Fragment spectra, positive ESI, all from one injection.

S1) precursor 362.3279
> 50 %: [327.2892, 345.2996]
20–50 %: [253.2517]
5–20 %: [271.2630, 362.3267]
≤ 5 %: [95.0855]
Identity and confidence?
Likely the lipid MG 17:0 (C20H40O4, [M+NH4]+). Confidence 0.83. It comes off at 189 s.
Annotated peaks: 362.3267: C20H44NO4+ precursor; 345.2996: C20H41O4+ loss of NH3; 327.2892: C20H39O3+ loss of H2O + NH3; 271.2630: C17H35O2+ loss of C3H9NO2; 253.2517: C17H33O+

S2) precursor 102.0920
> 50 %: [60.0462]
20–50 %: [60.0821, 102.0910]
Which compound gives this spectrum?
Best ion formula, uncertain: C5H12NO+. It comes off at 181 s.

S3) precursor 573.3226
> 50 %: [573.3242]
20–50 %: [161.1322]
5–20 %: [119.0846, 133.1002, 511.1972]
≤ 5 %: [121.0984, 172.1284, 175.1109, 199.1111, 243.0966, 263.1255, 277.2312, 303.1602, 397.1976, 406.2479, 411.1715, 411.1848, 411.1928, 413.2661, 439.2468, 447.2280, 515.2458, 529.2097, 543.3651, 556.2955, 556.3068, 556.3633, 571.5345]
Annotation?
Precursor loses NH3 to 556.2955. Fragments with one fitting formula: 161.1322 C12H17+. It comes off at 188 s.

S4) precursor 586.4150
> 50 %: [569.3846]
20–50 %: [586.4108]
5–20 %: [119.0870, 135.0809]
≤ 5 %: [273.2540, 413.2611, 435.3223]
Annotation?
Precursor loses NH3 to 569.3846. Fragments with one fitting formula: 135.0809 C9H11O+. It comes off at 210 s.

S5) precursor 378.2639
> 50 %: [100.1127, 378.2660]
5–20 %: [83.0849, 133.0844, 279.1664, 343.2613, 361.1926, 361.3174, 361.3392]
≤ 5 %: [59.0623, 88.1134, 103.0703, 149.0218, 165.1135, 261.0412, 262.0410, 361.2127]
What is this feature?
Best ion formula, uncertain: C22H36NO4+. Confidence 0.80. It comes off at 206 s.
Annotated peaks: 378.2660: C22H36NO4+ precursor; 100.1127: C6H14N+; 83.0849: C6H11+

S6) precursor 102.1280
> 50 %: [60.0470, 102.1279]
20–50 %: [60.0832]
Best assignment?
Best ion formula, uncertain: C6H16N+. It comes off at 204 s.

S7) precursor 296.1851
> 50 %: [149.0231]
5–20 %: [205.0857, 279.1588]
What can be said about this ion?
[M+NH4]+ of C16H22O4; a weak lead is Dibutyl phthalate, CCCCOC(=O)c1ccccc1C(=O)OCCCC or something close to it. Class: Benzene and substituted derivatives. Confidence 0.53. It comes off at 191 s.
Structure candidates for C16H22O4 [M+NH4]+, most likely first: 0.53 Dibutyl phthalate, CCCCOC(=O)c1ccccc1C(=O)OCCCC; 0.03 Diisobutyl phthalate, CC(C)COC(=O)c1ccccc1C(=O)OCC(C)C; 0.44 something else
Annotated peaks: 279.1588: C16H23O4+ loss of NH3; 149.0231: C8H5O3+

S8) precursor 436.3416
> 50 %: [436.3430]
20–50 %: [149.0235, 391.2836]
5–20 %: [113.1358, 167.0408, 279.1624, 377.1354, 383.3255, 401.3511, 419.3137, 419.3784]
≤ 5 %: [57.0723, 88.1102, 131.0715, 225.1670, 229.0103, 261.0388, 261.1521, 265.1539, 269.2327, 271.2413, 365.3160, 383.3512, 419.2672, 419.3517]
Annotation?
Best ion formula, uncertain: C26H46NO4+. Class: Benzene and substituted derivatives. Confidence 0.54. It comes off at 187 s.
Annotated peaks: 436.3430: C26H46NO4+ precursor; 419.3137: C26H43O4+ loss of NH3; 391.2836: C24H39O4+ loss of C2H7N; 149.0235: C8H5O3+

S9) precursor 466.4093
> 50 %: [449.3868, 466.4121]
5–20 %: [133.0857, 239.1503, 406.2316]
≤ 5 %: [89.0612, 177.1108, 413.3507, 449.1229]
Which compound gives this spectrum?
C25H56NO6+; most likely C25H52O6 as [M+NH4]+. No structure assigned. Class: Organooxygen compounds. This scan alone may not settle the call. Confidence 0.92. It comes off at 187 s.
Structure candidates for C25H52O6 [M+NH4]+, most likely first: 0.48 CCCCCCCCCCCCCCCOCCOCCOCCOCCOCCO; 0.52 something else
Annotated peaks: 466.4121: C25H56NO6+ precursor; 449.3868: C25H53O6+ loss of NH3; 239.1503: C10H23O6+

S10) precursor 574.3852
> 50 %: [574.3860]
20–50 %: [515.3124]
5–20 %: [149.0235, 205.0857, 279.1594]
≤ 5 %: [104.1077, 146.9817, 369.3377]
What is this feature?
C28H58NNaO7P+; most likely C28H58NO7P as [M+Na]+. No structure assigned. Class: Glycerophospholipids. Confidence 0.77. It comes off at 197 s.
Annotated peaks: 574.3860: C28H58NNaO7P+ precursor; 515.3124: C25H49NaO7P+ loss of C3H9N; 369.3377: C23H45O3+; 279.1594: C16H23O4+; 205.0857: C12H13O3+; 149.0235: C8H5O3+; 104.1077: C5H14NO+

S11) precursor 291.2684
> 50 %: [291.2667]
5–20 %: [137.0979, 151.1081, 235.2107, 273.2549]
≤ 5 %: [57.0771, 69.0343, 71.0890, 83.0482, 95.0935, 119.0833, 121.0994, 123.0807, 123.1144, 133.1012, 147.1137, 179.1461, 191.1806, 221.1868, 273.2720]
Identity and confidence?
Ion formula C20H35O+; adduct and structure open. It comes off at 186 s.

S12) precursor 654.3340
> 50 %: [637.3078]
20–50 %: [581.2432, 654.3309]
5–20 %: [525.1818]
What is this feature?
Best ion formula, uncertain: C33H54NO8P2+. This scan alone may not settle the call. Confidence 0.69. It comes off at 185 s.
Structure candidates for C33H50O8P2 [M+NH4]+, most likely first: 0.34 CC(C)(C)c1ccc(OP2(=O)OCC3(CO2)COP(=O)(Oc2ccc(C(C)(C)C)cc2C(C)(C)C)OC3)c(C(C)(C)C)c1; 0.66 something else
Annotated peaks: 654.3309: C33H54NO8P2+ precursor; 637.3078: C33H51O8P2+ loss of NH3; 581.2432: C29H43O8P2+ loss of C4H11N; 525.1818: C25H35O8P2+

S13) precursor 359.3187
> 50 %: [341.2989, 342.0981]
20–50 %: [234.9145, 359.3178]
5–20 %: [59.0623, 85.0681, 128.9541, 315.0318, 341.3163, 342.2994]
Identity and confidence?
Best ion formula, uncertain: C21H43O4+. Some main peaks are unassigned, so the spectrum may be mixed. It comes off at 186 s.

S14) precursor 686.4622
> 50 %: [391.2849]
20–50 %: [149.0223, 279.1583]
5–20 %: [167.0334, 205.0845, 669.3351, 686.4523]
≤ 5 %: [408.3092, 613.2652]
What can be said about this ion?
Best ion formula, uncertain: C40H64NO8+. Another ion of the same compound would help confirm this. Confidence 0.61. It comes off at 183 s.
Annotated peaks: 408.3092: C24H42NO4+; 391.2849: C24H39O4+; 279.1583: C16H23O4+; 205.0845: C12H13O3+; 167.0334: C8H7O4+; 149.0223: C8H5O3+

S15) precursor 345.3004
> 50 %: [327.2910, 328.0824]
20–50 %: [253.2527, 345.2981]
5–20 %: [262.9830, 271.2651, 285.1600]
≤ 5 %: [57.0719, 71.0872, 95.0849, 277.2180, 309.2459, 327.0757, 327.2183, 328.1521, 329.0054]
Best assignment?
A weak lead: MG 17:0, C20H40O4, [M+H]+. Confidence 0.52. It comes off at 199 s.
Annotated peaks: 345.2981: C20H41O4+ precursor; 327.2910: C20H39O3+ loss of H2O; 271.2651: C17H35O2+ loss of C3H6O2; 253.2527: C17H33O+ loss of C3H8O3; 95.0849: C7H11+

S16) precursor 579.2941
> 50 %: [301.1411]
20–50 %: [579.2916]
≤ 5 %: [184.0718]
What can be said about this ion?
Best ion formula, uncertain: C32H44NaO8+. Confidence 0.82. It comes off at 192 s.
Annotated peaks: 579.2916: C32H44NaO8+ precursor; 301.1411: C16H22NaO4+

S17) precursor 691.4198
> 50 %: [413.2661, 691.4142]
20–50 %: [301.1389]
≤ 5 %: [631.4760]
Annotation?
Best ion formula, uncertain: C40H60NaO8+. Confidence 0.57. It comes off at 193 s.

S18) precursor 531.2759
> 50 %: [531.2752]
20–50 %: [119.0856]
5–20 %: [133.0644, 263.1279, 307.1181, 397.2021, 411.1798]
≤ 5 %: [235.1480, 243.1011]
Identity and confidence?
Best ion formula, uncertain: C33H39O6+. Another ion of the same compound would help confirm this. Confidence 0.51. It comes off at 182 s.
Annotated peaks: 531.2752: C33H39O6+ precursor; 411.1798: C24H27O6+; 397.2021: C24H29O5+; 307.1181: C16H19O6+; 263.1279: C15H19O4+; 243.1011: C15H15O3+; 235.1480: C18H19+; 133.0644: C9H9O+; 119.0856: C9H11+

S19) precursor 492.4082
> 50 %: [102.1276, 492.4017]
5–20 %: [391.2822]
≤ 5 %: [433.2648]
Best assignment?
Best ion formula, uncertain: C30H54NO4+. Confidence 0.81. It comes off at 209 s.
Annotated peaks: 492.4017: C30H54NO4+ precursor; 391.2822: C24H39O4+

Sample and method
Run type: pooled QC
Title: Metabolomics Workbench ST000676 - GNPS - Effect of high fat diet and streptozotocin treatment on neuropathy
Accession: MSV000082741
